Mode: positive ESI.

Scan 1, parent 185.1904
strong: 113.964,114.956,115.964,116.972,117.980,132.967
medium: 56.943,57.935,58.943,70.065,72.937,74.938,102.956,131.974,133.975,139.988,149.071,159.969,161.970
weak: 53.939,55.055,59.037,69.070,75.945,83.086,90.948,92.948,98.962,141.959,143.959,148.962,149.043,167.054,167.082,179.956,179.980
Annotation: Likely inorganic or metal-containing ion. Estimated probability 0.80. It comes off at 1.0 min.

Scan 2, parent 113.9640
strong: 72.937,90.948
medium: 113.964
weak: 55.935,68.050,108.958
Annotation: Likely iron adduct ion: FeC2H4NO+. Estimated probability 0.97. It comes off at 1.1 min.

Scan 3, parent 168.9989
strong: 85.010 [C4H5S+ (loss of H4O3S)],87.026 [C4H7S+ (loss of H2O3S)],150.988 [C4H7O2S2+ (loss of H2O)],168.999 [C4H9O3S2+ (precursor)]
medium: 55.018 [C3H3O+],57.070 [C4H9+],58.995 [C2H3S+],61.011 [C2H5S+],67.054,69.070,71.049 [C4H7O+ (loss of H2O2S2)],71.086,72.044,78.967 [CH3S2+ (loss of C3H6O3)],81.070,85.028 [C4H5O2+ (loss of H4OS2)],85.101,89.005 [C3H5OS+ (loss of CH4O2S)],95.086,104.983 [C3H5S2+ (loss of CH2O2 + H2O)],109.101,123.080,125.059,141.054
weak: 53.039 [C4H5+],91.064,109.028,109.065,123.117,126.091
Annotation: Likely formula C4H8O3S2 ([M+H]+, ion C4H9O3S2+). Estimated probability 0.86. It comes off at 1.0 min.

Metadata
Organism: Mus musculus
Mass spectrometer: Q Exactive
Material: feces
Method: Q Exactive
Strain: C57BL/6J
Project: Hyperglycemic Gut Antibiotic Resilience
Repository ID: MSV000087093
